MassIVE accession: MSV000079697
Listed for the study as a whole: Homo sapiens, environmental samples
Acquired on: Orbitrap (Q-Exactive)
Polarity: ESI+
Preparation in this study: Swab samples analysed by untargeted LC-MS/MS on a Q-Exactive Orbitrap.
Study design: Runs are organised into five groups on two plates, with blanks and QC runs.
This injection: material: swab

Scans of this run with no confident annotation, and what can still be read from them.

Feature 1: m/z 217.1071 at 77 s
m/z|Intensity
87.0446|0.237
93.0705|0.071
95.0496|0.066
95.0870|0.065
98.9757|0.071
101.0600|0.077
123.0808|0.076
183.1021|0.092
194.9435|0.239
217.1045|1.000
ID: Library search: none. No formula scored well. Low-mass fragments fit 101.0600 C5H9O2+, 95.0496 C6H7O+, 93.0705 C7H9+, 87.0446 C4H7O2+.

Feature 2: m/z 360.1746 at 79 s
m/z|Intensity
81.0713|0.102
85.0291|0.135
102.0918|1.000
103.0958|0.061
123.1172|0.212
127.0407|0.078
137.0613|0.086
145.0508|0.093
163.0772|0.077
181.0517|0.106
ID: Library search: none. No formula scored well. Low-mass fragments fit 123.1172 C9H15+, 102.0918 C5H12NO+, 85.0291 C4H5O2+.

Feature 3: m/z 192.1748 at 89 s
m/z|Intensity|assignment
86.0969|0.079|C5H12N+ (loss of C8H10)
91.0547|0.785|C7H7+ benzyl/tropylium
92.0580|0.074|
100.1125|0.376|C6H14N+ (loss of C7H8)
105.0702|0.039|C8H9+ (loss of C5H13N)
133.0648|0.052|
135.0441|0.084|
192.1747|1.000|C13H22N+ precursor
ID: Likely Benzyl-triethylammonium, CC[N+](CC)(CC)Cc1ccccc1 (C13H22N, [M]+).
Structure candidates for C13H22N [M]+, most likely first: 0.71 Benzyl-triethylammonium, CC[N+](CC)(CC)Cc1ccccc1; 0.29 none of these

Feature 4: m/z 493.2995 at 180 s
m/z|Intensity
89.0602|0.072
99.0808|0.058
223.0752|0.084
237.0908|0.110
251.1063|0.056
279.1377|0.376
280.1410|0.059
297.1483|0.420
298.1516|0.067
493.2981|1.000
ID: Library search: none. No formula scored well. Low-mass fragments fit 99.0808 C6H11O+, 89.0602 C4H9O2+. Often a marker: 89.0602 (polyethylene glycol unit); isomers are possible.

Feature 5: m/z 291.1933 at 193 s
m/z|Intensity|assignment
99.0445|0.762|C5H7O2+ (loss of C13H20O)
109.1015|0.314|C8H13+ (loss of C10H14O3)
119.0858|0.348|C9H11+ (loss of C9H16O3)
133.1013|0.390|C10H13+ (loss of C8H14O3)
135.0805|0.576|C9H11O+ (loss of C9H16O2)
137.0961|0.511|C9H13O+ (loss of C9H14O2)
145.1012|0.370|C11H13+ (loss of C7H14O3)
147.1168|1.000|C11H15+ (loss of C7H12O3)
215.1430|0.372|C15H19O+ (loss of C3H8O2)
273.1845|0.405|C18H25O2+ (loss of H2O)
ID: C18H27O3+; most likely C18H26O3 as [M+H]+. No structure assigned.

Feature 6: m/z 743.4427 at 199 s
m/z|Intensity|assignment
79.0549|0.074|C6H7+
81.0341|0.111|C5H5O+
83.0498|0.062|C5H7O+
91.0548|0.043|C7H7+
93.0704|0.038|C7H9+
95.0496|0.054|C6H7O+
105.0704|0.042|C8H9+
107.0495|0.041|C7H7O+
131.0855|0.044|C10H11+
743.4395|1.000|C33H68NaO16+ precursor
ID: Tentative composition C33H68NaO16+. Another ion of the same compound would help confirm this.

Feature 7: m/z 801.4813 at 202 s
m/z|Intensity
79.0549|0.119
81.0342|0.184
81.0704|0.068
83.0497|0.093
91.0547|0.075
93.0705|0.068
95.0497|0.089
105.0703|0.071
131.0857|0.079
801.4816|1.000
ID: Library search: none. No formula scored well. Low-mass fragments fit 131.0857 C10H11+, 105.0703 C8H9+, 95.0497 C6H7O+, 93.0705 C7H9+, 91.0547 C7H7+, 83.0497 C5H7O+, 81.0704 C6H9+, 81.0342 C5H5O+, 79.0549 C6H7+. Often a marker: 91.0547 (benzyl or tropylium); isomers are possible.

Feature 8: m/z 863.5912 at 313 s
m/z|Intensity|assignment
85.1017|0.190|C6H13+
87.0446|0.190|C4H7O2+
89.0603|1.000|C4H9O2+
117.0913|0.117|C6H13O2+
125.0962|0.053|C8H13O+
133.0860|0.495|C6H13O3+
177.1122|0.110|C8H17O4+
184.0734|0.065|
227.2004|0.085|C14H27O2+
533.3663|0.135|
ID: Tentative composition C42H87O17+. Another ion of the same compound would help confirm this.

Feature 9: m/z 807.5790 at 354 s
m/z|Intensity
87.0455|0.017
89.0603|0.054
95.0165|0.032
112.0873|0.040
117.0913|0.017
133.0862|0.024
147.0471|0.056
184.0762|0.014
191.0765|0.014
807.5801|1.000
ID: Composition C41H84NaO13+; not identified further. Another ion of the same compound would help confirm this.

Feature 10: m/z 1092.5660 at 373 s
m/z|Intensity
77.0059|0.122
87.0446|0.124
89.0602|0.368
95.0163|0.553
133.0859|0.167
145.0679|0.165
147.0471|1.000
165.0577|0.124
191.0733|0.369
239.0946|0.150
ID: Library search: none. No formula scored well. Low-mass fragments fit 89.0602 C4H9O2+, 87.0446 C4H7O2+. Often a marker: 89.0602 (polyethylene glycol unit); isomers are possible.

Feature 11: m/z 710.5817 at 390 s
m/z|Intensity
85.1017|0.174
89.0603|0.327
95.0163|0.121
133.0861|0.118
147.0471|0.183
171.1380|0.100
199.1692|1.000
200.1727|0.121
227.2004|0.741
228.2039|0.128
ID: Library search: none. No formula scored well. Low-mass fragments fit 89.0603 C4H9O2+, 85.1017 C6H13+. Often a marker: 89.0603 (polyethylene glycol unit); isomers are possible.

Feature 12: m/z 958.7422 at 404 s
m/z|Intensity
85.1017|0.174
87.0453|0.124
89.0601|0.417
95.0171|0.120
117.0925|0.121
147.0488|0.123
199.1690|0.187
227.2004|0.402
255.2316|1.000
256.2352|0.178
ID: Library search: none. No formula scored well. Low-mass fragments fit 89.0601 C4H9O2+, 85.1017 C6H13+. Often a marker: 89.0601 (polyethylene glycol unit); isomers are possible.
